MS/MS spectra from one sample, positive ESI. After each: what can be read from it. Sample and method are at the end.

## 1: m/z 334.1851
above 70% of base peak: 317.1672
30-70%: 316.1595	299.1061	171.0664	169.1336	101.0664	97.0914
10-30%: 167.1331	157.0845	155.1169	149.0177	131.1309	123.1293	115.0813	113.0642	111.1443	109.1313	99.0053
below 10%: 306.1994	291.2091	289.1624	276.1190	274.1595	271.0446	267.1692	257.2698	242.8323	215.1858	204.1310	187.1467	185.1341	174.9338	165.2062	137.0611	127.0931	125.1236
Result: Ion formula C15H28NO7+; adduct and structure open. A better scan would help confirm this. Much of the strong signal is not assigned to this ion. Elutes at 129 s.

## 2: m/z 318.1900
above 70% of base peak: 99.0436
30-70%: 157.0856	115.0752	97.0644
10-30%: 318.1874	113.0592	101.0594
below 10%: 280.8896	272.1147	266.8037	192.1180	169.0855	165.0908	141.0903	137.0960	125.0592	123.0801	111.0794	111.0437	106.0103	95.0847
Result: Likely formula C15H24O6 ([M+NH4]+, ion C15H28NO6+). Confidence 0.87. Elutes at 149 s.
Peaks:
  95.0847 C7H11+
  97.0644 C6H9O+
  99.0436 C5H7O2+
  101.0594 C5H9O2+
  111.0437 C6H7O2+
  111.0794 C7H11O+
  113.0592 C6H9O2+
  115.0752 C6H11O2+
  123.0801 C8H11O+
  125.0592 C7H9O2+
  137.0960 C9H13O+
  141.0903 C8H13O2+
  157.0856 C8H13O3+
  165.0908 C10H13O2+
  169.0855 C9H13O3+
  318.1874 C15H28NO6+ precursor
Structure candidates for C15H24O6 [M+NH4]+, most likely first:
  CC=COC1C(C2COC(C)(C)O2)OC2OC(C)(C)OC21, p=11%
  something else, p=89%

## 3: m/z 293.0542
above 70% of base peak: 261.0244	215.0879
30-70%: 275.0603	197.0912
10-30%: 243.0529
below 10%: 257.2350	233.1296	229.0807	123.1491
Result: Likely inorganic or metal-containing ion. A better scan would help confirm this. Confidence 0.78. Elutes at 140 s.

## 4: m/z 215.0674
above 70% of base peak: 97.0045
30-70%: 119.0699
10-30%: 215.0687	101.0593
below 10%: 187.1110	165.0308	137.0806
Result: Ion formula probably C6H16O6P+. Class: Organic phosphonic acids and derivatives. Confidence 0.68. Elutes at 147 s.
Peaks:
  97.0045 CH6O3P+
  101.0593 C5H9O2+
  119.0699 C5H11O3+
  165.0308 C5H10O4P+
  215.0687 C6H16O6P+ precursor

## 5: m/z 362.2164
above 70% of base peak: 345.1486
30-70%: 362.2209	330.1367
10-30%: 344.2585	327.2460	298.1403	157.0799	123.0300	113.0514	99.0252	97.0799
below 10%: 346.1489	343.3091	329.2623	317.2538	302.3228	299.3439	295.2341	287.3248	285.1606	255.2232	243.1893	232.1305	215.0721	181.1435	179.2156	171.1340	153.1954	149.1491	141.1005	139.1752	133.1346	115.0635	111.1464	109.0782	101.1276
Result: Ion formula C17H32NO7+; adduct and structure open. A better scan would help confirm this. Much of the strong signal is not assigned to this ion. Elutes at 147 s.

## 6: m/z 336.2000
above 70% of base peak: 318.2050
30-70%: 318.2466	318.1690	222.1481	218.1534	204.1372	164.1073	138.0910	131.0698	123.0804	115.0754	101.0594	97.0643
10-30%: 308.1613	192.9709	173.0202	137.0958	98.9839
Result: Ion formula probably C15H30NO7+. Another ion of the same compound would help confirm this. Confidence 0.72. Elutes at 133 s.
Peaks:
  97.0643 C6H9O+
  101.0594 C5H9O2+
  115.0754 C6H11O2+
  123.0804 C8H11O+
  131.0698 C6H11O3+
  137.0958 C9H13O+
  138.0910 C8H12NO+
  164.1073 C10H14NO+
  204.1372 C13H18NO+
  218.1534 C14H20NO+
  222.1481 C13H20NO2+

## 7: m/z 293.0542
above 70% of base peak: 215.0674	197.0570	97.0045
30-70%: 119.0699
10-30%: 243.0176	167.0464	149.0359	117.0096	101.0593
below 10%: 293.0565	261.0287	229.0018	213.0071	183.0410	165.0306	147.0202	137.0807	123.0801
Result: Likely inorganic or metal-containing ion. A better scan would help confirm this. Confidence 0.78. Elutes at 140 s.

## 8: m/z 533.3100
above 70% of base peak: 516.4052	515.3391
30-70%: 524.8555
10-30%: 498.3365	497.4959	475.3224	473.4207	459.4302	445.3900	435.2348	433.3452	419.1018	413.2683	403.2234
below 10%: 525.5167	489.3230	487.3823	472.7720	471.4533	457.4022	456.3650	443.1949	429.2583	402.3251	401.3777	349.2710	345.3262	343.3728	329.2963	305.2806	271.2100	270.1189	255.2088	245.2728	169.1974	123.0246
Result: Ion formula probably C30H45O8+. A better scan would help confirm this. Much of the strong signal is not assigned to this ion. Elutes at 127 s.

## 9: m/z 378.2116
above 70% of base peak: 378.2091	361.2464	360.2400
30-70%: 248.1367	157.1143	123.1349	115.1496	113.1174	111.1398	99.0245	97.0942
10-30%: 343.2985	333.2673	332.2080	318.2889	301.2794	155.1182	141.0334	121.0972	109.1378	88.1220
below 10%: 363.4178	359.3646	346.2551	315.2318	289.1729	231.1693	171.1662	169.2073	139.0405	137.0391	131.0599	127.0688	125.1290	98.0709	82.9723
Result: Low-mass fragments fit 155.1182 C8H15N2O+, 131.0599 C8H7N2+, 121.0972 C4H13N2O2+, 98.0709 C4H8N3+. Formula: undetermined. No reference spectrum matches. Elutes at 143 s.

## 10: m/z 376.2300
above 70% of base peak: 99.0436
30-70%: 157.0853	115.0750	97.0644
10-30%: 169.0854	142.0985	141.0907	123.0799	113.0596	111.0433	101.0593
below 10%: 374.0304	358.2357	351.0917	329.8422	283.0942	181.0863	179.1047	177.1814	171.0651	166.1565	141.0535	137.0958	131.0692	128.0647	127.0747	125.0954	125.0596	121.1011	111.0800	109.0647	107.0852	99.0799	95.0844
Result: Ranked ion formulas (unconfirmed): C16H35NNaO7+ (score 0.79, explains 97%). Top candidate: [M+Na]+ of C16H35NO7. Under C16H35NNaO7+: fragments: 181.0863 C10H13O3+, 171.0651 C8H11O4+, 169.0854 C9H13O3+, 157.0853 C8H13O3+, 141.0907 C8H13O2+, 141.0535 C7H9O3+, 137.0958 C9H13O+, 131.0692 C6H11O3+, 127.0747 C7H11O2+, 125.0596 C7H9O2+, 123.0799 C8H11O+, 121.1011 C9H13+, 115.0750 C6H11O2+, 113.0596 C6H9O2+, 111.0800 C7H11O+, 111.0433 C6H7O2+, 109.0647 C7H9O+, 101.0593 C5H9O2+, 99.0799 C6H11O+, 99.0436 C5H7O2+, 97.0644 C6H9O+. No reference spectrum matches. Elutes at 126 s.

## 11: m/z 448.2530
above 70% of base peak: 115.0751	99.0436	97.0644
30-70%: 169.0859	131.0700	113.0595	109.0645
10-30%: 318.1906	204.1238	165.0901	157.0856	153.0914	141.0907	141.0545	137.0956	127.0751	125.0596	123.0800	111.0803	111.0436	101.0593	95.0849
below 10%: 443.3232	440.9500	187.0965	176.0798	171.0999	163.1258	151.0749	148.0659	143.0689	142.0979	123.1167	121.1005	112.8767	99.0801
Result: Ion formula probably C21H38NO9+. Confidence 0.59. Elutes at 131 s.
Peaks:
  95.0849 C7H11+
  97.0644 C6H9O+
  99.0436 C5H7O2+
  99.0801 C6H11O+
  101.0593 C5H9O2+
  109.0645 C7H9O+
  111.0436 C6H7O2+
  111.0803 C7H11O+
  113.0595 C6H9O2+
  115.0751 C6H11O2+
  121.1005 C9H13+
  123.0800 C8H11O+
  123.1167 C9H15+
  125.0596 C7H9O2+
  127.0751 C7H11O2+
  131.0700 C6H11O3+
  137.0956 C9H13O+
  141.0545 C7H9O3+
  141.0907 C8H13O2+
  143.0689 C7H11O3+
  151.0749 C9H11O2+
  153.0914 C9H13O2+
  157.0856 C8H13O3+
  165.0901 C10H13O2+
  169.0859 C9H13O3+
  187.0965 C9H15O4+
  318.1906 C15H28NO6+

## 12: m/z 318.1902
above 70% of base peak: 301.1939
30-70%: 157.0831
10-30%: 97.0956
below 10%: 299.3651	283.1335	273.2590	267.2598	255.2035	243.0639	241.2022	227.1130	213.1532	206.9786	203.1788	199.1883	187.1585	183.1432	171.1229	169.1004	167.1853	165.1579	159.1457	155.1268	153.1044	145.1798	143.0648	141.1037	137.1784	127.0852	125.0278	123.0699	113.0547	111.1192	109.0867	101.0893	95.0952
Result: Ion formula C15H28NO6+; adduct and structure open. A better scan would help confirm this. Much of the strong signal is not assigned to this ion. Elutes at 131 s.

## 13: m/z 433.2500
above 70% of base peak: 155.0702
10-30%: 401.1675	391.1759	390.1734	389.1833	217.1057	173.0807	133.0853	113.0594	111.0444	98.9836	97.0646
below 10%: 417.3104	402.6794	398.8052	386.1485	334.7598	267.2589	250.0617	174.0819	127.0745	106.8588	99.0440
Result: Low-mass fragments fit 155.0702 C8H11O3+, 133.0853 C6H13O3+, 113.0594 C6H9O2+, 111.0444 C6H7O2+, 99.0440 C5H7O2+, 97.0646 C6H9O+. Formula: undetermined. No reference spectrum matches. Elutes at 138 s.

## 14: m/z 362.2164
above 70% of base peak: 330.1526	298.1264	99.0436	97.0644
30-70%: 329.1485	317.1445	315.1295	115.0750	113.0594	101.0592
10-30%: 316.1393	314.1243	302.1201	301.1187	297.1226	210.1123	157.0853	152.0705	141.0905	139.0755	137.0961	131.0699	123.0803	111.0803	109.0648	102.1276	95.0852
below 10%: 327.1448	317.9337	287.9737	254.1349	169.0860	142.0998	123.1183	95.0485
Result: Ion formula C17H32NO7+; adduct and structure open. A better scan would help confirm this. Confidence 0.95. Elutes at 146 s.
Peaks:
  95.0485 C6H7O+
  95.0852 C7H11+
  97.0644 C6H9O+
  99.0436 C5H7O2+
  101.0592 C5H9O2+
  109.0648 C7H9O+
  111.0803 C7H11O+
  113.0594 C6H9O2+
  115.0750 C6H11O2+
  123.0803 C8H11O+
  131.0699 C6H11O3+
  137.0961 C9H13O+
  139.0755 C8H11O2+
  141.0905 C8H13O2+
  152.0705 C8H10NO2+
  157.0853 C8H13O3+
  169.0860 C9H13O3+
Structure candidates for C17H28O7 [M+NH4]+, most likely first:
  [6-oxo-6-(2-prop-2-enoyloxyethoxy)hexyl] 6-hydroxyhexanoate, C=CC(=O)OCCOC(=O)CCCCCOC(=O)CCCCCO, p=10%
  C=CC(=O)OCCCOC(C1COC(C)(C)O1)C1COC(C)(C)O1, p=4%
  something else, p=86%

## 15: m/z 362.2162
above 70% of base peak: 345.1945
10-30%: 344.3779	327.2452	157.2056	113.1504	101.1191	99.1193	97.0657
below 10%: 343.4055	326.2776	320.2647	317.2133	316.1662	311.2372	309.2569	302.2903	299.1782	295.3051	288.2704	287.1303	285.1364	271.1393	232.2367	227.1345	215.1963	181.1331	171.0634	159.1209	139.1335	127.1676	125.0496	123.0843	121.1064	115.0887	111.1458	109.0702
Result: Ion formula C17H32NO7+; adduct and structure open. A better scan would help confirm this. Elutes at 130 s.

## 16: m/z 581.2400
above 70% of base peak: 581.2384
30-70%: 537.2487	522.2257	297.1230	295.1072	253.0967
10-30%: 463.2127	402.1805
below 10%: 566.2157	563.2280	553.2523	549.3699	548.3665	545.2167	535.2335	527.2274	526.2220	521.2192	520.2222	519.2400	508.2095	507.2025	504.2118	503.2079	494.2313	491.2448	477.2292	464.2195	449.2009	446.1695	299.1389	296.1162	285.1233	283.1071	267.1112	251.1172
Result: Likely formula C33H32N4O6 ([M+H]+, ion C33H33N4O6+). Class: Tetrapyrroles and derivatives. Confidence 0.75. Elutes at 143 s.
Peaks:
  251.1172 C16H15N2O+
  253.0967 C15H13N2O2+
  295.1072 C17H15N2O3+
  297.1230 C17H17N2O3+
  402.1805 C24H24N3O3+
  463.2127 C29H27N4O2+
  507.2025 C30H27N4O4+
  508.2095 C32H30NO5+
  519.2400 C32H31N4O3+
  527.2274 C30H31N4O5+
  535.2335 C32H31N4O4+
  537.2487 C32H33N4O4+
  563.2280 C33H31N4O5+
  581.2384 C33H33N4O6+ precursor

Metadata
Sample origin: Homo sapiens
Instrument: LTQ Velos ETD
Method: LC-MS/MS lipidomics, positive mode
Material: blood plasma
Project: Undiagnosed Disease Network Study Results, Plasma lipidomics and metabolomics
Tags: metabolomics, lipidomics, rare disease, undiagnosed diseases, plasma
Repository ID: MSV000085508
